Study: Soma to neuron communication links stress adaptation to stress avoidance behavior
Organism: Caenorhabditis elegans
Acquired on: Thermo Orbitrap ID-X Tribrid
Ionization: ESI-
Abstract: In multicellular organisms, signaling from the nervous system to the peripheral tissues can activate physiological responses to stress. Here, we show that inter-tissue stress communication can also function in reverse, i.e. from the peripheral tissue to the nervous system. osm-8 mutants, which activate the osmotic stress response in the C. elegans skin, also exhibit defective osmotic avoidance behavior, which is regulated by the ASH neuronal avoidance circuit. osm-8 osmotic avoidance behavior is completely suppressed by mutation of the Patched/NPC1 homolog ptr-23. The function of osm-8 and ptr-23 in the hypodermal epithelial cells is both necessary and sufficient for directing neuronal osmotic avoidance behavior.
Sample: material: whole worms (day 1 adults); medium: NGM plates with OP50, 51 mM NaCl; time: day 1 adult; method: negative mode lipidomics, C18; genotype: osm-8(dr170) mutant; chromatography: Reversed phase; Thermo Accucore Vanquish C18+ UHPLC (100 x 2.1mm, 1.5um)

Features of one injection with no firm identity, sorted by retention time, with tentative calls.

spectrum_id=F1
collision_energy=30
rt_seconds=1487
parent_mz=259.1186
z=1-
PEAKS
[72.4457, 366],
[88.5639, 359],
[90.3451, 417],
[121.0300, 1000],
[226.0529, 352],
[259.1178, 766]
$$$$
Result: Ion formula probably C12H19O6-. A better scan would help confirm this.

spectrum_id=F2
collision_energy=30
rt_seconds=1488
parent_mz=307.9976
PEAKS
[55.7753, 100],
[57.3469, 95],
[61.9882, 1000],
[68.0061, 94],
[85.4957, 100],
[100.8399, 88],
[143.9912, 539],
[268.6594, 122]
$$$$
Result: Reads as salt cluster ion (C6H9NO9Na3-). A better scan would help confirm this. (p = 0.94)

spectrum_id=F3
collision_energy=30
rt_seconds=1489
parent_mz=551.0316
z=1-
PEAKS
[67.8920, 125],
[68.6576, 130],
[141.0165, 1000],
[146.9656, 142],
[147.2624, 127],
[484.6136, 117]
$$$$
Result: Reads as salt cluster ion (C14H21O14Na6-). A better scan would help confirm this. (p = 0.74)
